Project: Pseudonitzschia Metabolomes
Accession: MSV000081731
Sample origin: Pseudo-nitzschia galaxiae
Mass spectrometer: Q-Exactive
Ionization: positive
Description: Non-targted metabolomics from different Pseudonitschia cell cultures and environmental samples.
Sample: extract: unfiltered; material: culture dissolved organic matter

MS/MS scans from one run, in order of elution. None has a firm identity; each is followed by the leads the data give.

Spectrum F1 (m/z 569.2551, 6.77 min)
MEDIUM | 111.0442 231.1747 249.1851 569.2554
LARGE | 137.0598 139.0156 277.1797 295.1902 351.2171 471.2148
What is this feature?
Low-mass fragments fit 111.0442 C6H7O2+. Formula candidates: C27H46KO8S+ 0.10.

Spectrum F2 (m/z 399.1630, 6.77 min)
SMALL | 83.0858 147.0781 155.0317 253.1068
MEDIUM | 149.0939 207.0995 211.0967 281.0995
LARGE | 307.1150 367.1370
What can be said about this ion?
Mass differences fit CH4O to 367.1370. Assigned ions: 367.1370 C16H24NaO8+, 307.1150 C14H20NaO6+. Ion C17H28NaO9+, likely [M+Na]+ of C17H28O9; structure open. Estimated probability 0.82.

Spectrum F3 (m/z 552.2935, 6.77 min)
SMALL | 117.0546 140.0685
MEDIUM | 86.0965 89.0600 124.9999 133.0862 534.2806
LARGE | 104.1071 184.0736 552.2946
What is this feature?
Low-mass fragments fit 133.0862 C6H13O3+, 104.1071 C5H14NO+, 89.0600 C4H9O2+, 86.0965 C5H12N+. Often a marker: 104.1071 (choline); isomers are possible.

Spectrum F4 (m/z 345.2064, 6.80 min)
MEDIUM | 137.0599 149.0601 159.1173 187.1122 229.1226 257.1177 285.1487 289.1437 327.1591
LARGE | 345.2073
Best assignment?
Mass differences fit C4H8 to 289.1437. Peaks explained: 285.1487 C18H21O3+, 149.0601 C9H9O2+, 137.0599 C8H9O2+. Ion C21H29O4+, likely [M+H]+ of C21H28O4; structure open. Estimated probability 0.78.

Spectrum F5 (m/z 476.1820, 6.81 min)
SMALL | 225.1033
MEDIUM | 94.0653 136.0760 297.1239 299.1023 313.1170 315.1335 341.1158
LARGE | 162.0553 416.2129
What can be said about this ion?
Best ion formula, uncertain: C26H26N3O6+. Estimated probability 0.53.

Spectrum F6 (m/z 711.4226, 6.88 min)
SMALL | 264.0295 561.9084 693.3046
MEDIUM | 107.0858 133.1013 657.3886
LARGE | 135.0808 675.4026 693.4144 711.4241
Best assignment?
Mass differences fit 2 H2O to 675.4026. Low-mass fragments fit 135.0808 C9H11O+, 133.1013 C10H13+, 107.0858 C8H11+.

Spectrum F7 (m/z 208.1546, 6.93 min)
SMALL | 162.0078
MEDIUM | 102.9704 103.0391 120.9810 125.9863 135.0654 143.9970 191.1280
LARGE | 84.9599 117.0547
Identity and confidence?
Assigned ions: 191.1280 C9H19O4+, 135.0654 C5H11O4+, 103.0391 C4H7O3+. Ion C9H22NO4+, likely [M+NH4]+ of C9H18O4; structure open. Some main peaks are unassigned, so the spectrum may be mixed.

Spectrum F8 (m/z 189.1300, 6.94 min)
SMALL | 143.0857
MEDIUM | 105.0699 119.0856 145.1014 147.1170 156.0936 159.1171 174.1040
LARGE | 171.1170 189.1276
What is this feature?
Ion C13H17O+, likely [M+H]+ of C13H16O; structure open. Estimated probability 0.72.

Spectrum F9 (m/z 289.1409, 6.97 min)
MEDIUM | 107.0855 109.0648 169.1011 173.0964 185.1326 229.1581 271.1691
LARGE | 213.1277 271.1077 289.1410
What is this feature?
Ion C15H22NaO4+, likely [M+Na]+ of C15H22O4; structure open. This scan alone may not settle the call. Estimated probability 0.84.

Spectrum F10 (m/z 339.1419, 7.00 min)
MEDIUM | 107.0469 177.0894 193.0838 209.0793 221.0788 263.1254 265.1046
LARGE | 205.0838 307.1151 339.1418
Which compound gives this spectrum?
Mass differences fit CH4O to 307.1151, C6H10O4 to 193.0838, C6H10O5 to 177.0894. Best ion formula, uncertain: C15H24NaO7+. This scan alone may not settle the call. Estimated probability 0.77.

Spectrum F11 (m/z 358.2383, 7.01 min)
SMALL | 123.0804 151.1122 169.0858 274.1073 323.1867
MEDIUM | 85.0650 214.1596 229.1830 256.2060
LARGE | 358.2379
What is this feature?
Fragments: 256.2060 C18H26N+, 214.1596 C15H20N+, 169.0858 C9H13O3+, 151.1122 C10H15O+, 123.0804 C8H11O+, 85.0650 C5H9O+. Best ion formula, uncertain: C22H32NO3+. Estimated probability 0.64.

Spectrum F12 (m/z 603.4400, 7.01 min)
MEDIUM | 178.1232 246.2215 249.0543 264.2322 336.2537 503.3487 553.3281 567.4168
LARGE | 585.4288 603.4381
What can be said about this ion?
Mass differences fit H2O to 585.4288.

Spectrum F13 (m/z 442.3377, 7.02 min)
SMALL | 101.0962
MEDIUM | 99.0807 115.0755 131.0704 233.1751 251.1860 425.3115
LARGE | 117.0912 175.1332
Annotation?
Mass differences fit NH3 to 425.3115. Main product ions: 425.3115 C21H45O8+, 233.1751 C12H25O4+, 175.1332 C9H19O3+, 131.0704 C6H11O3+, 117.0912 C6H13O2+, 115.0755 C6H11O2+. [M+NH4]+ of C21H44O8, probably PPG (7), CC(O)COC(C)COC(C)COC(C)COC(C)COC(C)COC(C)CO. Class: Organooxygen compounds. Estimated probability 0.76.
Candidates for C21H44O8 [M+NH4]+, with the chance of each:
PPG (7), CC(O)COC(C)COC(C)COC(C)COC(C)COC(C)COC(C)CO (0.76)
CC(O)COCC(C)OCC(C)OCC(C)OCC(C)OCC(C)OCC(C)O (0.04)
other (0.20)

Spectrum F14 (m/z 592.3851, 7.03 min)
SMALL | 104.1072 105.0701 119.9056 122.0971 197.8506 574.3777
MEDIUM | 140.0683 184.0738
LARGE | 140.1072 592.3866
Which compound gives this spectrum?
Best ion formula, uncertain: C33H54NO8+. This scan alone may not settle the call. Estimated probability 0.88.

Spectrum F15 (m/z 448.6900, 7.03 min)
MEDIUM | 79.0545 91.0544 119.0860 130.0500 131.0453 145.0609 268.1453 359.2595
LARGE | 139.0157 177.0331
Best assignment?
Low-mass fragments fit 145.0609 C5H9N2O3+, 130.0500 C5H8NO3+, 119.0860 C9H11+, 91.0544 C7H7+, 79.0545 C6H7+.

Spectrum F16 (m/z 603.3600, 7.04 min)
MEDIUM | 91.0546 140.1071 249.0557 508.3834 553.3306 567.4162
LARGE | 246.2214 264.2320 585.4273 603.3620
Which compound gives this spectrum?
Low-mass fragments fit 140.1071 C8H14NO+, 91.0546 C7H7+.

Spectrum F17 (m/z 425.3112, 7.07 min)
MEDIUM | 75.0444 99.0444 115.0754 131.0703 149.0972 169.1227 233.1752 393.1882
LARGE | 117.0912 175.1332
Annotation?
Fragments: 233.1752 C12H25O4+, 175.1332 C9H19O3+, 169.1227 C10H17O2+, 131.0703 C6H11O3+, 117.0912 C6H13O2+, 99.0444 C5H7O2+. [M+H]+ of C21H44O8; best candidate, uncertain: PPG (7), CC(O)COC(C)COC(C)COC(C)COC(C)COC(C)COC(C)CO. Estimated probability 0.62.
Candidates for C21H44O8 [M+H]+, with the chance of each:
PPG (7), CC(O)COC(C)COC(C)COC(C)COC(C)COC(C)COC(C)CO (0.62)
other (0.38)

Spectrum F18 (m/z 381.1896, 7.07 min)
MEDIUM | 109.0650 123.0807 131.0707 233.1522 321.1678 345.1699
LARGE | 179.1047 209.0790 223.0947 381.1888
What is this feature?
Mass differences fit 2 H2O to 345.1699, C2H4O2 to 321.1678. Low-mass fragments fit 131.0707 C6H11O3+, 123.0807 C8H11O+, 109.0650 C7H9O+.

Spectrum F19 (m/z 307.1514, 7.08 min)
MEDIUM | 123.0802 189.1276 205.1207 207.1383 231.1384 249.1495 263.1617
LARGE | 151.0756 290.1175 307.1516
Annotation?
Mass differences fit CO2 to 263.1617. Ion C15H24NaO5+, likely [M+Na]+ of C15H24O5; structure open. This scan alone may not settle the call. Estimated probability 0.89.

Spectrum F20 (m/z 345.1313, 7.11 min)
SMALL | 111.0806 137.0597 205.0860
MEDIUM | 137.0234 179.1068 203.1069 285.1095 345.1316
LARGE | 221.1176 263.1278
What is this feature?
Assigned ions: 263.1278 C15H19O4+, 221.1176 C13H17O3+. Best ion formula, uncertain: C17H22NaO6+. Estimated probability 0.53.

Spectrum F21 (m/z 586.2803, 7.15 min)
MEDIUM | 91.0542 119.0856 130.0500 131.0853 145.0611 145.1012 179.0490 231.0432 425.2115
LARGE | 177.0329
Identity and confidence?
Peaks explained: 425.2115 C21H33N2O5S+, 145.1012 C11H13+, 145.0611 C5H9N2O3+. Best ion formula, uncertain: C27H44N3O9S+. Estimated probability 0.79.

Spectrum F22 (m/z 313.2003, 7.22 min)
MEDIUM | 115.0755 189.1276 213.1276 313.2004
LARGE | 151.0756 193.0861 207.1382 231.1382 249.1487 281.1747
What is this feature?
Mass differences fit CH4O to 281.1747. Peaks explained: 281.1747 C16H25O4+, 249.1487 C15H21O3+, 231.1382 C15H19O2+, 213.1276 C15H17O+, 207.1382 C13H19O2+, 151.0756 C9H11O2+. Ion C17H29O5+, likely [M+H]+ of C17H28O5; structure open. Estimated probability 0.83.
Candidates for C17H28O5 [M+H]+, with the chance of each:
Arteether, CCOC1OC2OC3(C)CCC4C(C)CCC(C1C)C24OO3 (0.11)
methyl 9-(2-methoxy-3,4-dimethyl-5-oxofuran-2-yl)nonanoate, COC(=O)CCCCCCCCC1(OC)OC(=O)C(C)=C1C (0.10)
other (0.79)

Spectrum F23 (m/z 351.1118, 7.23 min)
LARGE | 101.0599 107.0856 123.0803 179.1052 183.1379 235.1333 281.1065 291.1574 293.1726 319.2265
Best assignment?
Low-mass fragments fit 123.0803 C8H11O+, 107.0856 C8H11+, 101.0599 C5H9O2+. Formula candidates: C15H19N4O4S+ 0.13.

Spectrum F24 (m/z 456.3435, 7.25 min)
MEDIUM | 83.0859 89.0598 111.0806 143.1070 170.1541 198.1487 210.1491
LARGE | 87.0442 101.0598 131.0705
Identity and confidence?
Ion C24H46N3O5+, likely [M+H]+ of C24H45N3O5; structure open. This scan alone may not settle the call. Estimated probability 0.89.

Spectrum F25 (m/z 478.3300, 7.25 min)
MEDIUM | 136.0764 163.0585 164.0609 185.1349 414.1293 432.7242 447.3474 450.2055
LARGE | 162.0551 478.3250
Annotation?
Low-mass fragments fit 136.0764 C8H10NO+. Often a marker: 136.0764 (tyrosine immonium); isomers are possible.

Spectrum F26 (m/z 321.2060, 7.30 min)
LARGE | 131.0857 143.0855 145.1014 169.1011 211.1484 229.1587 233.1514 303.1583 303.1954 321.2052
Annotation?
Mass differences fit H2O to 303.1954. Main product ions: 229.1587 C16H21O+, 211.1484 C16H19+, 169.1011 C13H13+, 145.1014 C11H13+, 143.0855 C11H11+, 131.0857 C10H11+. Ion C19H29O4+, likely [M+H]+ of C19H28O4; structure open. Estimated probability 0.78.

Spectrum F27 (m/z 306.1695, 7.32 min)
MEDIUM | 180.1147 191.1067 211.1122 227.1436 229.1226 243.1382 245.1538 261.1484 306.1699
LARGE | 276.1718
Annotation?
Mass differences fit CH3NO to 261.1484. Formula candidates: C17H24NO4+ 0.66. Assuming C17H24NO4+: fragments: 261.1484 C16H21O3+, 245.1538 C16H21O2+.

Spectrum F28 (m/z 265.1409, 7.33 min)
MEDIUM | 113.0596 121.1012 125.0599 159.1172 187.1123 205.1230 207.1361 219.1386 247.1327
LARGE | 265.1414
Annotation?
Best ion formula, uncertain: C13H22NaO4+. This scan alone may not settle the call. Estimated probability 0.69.

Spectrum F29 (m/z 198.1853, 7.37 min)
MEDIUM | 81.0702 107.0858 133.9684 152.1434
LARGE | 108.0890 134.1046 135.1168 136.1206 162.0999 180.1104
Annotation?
Mass differences fit C2H6O to 152.1434. Composition C12H24NO+; not identified further. This scan alone may not settle the call. Some main peaks are unassigned, so the spectrum may be mixed.

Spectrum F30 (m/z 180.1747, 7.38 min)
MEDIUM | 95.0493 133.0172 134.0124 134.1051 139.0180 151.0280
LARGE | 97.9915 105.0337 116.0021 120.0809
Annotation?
Best ion formula, uncertain: C12H22N+. Another ion of the same compound would help confirm this. Some main peaks are unassigned, so the spectrum may be mixed.

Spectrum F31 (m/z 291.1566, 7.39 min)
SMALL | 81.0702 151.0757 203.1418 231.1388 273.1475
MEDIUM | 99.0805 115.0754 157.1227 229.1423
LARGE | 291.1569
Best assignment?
Ion C15H24NaO4+, likely [M+Na]+ of C15H24O4; structure open. Estimated probability 0.77.

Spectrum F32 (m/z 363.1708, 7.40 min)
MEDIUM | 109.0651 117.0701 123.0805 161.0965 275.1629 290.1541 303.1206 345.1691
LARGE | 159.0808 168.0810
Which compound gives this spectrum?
Formula candidates: C22H23N2O3+ 0.76; C14H27N4O5S+ 0.09. The first would be C22H22N2O3 as [M+H]+. Assuming C22H23N2O3+: main product ions: 290.1541 C20H20NO+, 168.0810 C12H10N+, 161.0965 C11H13O+, 159.0808 C11H11O+, 123.0805 C8H11O+, 117.0701 C9H9+.

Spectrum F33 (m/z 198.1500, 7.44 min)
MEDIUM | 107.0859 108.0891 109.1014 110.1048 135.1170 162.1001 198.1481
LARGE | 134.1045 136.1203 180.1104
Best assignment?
Mass differences fit C3H9NO2 to 107.0859. Low-mass fragments fit 135.1170 C10H15+, 109.1014 C8H13+, 107.0859 C8H11+.

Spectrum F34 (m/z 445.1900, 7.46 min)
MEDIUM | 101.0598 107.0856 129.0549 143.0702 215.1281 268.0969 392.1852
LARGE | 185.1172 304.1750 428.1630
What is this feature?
Mass differences fit NH3 to 428.1630. Low-mass fragments fit 143.0702 C7H11O3+, 129.0549 C6H9O3+, 107.0856 C8H11+, 101.0598 C5H9O2+.
